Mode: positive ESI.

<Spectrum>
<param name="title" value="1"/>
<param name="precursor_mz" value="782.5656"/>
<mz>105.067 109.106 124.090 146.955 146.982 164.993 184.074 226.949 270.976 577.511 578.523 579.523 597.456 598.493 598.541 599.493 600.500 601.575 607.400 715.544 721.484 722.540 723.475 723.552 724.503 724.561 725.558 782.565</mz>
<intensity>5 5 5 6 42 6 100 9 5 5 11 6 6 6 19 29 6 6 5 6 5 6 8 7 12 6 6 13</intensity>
<label>"" "" "" "" "" "C4H6O5P+" "C5H15NO4P+" "" "" "" "" "" "" "" "" "" "C38H66NO4+" "C37H77O5+" "" "" "" "C42H77NO6P+" "" "" "" "C42H79NO6P+" "" "precursor"</label>
</Spectrum>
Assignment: Probably PC 36:4, C44H80NO8P, as [M+H]+. Observed at 10.0 min.

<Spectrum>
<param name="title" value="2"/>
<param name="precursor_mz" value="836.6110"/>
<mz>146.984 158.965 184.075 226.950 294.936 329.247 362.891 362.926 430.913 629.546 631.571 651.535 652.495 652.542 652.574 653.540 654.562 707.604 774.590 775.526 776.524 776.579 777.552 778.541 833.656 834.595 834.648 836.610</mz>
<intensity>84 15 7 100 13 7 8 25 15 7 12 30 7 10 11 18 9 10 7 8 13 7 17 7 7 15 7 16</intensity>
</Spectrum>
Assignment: Best ion formula, uncertain: C46H88NNaO8P+. Observed at 10.1 min.

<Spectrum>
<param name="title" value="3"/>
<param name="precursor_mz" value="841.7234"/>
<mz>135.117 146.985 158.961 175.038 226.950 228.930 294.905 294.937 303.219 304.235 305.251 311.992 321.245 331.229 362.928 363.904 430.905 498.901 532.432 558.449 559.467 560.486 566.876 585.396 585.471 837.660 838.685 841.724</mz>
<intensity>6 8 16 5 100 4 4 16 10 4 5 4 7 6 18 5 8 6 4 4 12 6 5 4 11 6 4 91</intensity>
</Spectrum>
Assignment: Best ion formula, uncertain: C54H97O6+. Much of the strong signal is not assigned to this ion. Observed at 11.1 min.

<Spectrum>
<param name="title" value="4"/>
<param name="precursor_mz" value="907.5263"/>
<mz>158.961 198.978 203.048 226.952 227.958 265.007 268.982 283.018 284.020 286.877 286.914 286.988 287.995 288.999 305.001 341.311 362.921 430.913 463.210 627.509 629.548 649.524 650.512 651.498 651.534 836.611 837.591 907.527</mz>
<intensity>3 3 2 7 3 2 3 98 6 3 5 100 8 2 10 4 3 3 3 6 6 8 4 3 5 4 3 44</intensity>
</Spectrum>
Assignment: Best ion formula, uncertain: C47H81NaO13P+. Observed at 12.2 min.

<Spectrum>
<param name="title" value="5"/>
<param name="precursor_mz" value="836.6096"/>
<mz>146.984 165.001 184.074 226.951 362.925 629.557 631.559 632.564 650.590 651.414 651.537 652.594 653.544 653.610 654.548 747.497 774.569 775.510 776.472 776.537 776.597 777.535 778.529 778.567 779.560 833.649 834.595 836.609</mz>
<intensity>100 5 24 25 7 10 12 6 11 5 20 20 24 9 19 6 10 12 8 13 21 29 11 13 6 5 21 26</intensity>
<label>"" "" "" "" "" "" "" "" "" "" "" "" "" "" "" "" "" "" "" "" "C46H83NO6P+" "C45H78O8P+" "" "C45H81NO7P+" "C45H80O8P+" "" "" "precursor"</label>
</Spectrum>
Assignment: Likely formula C48H86NO8P ([M+H]+, ion C48H87NO8P+). Class: Glycerophospholipids. Observed at 12.2 min.

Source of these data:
Instrument: maXis
Run type: blank
Method: positive mode LC-MS/MS, maXis
Dataset: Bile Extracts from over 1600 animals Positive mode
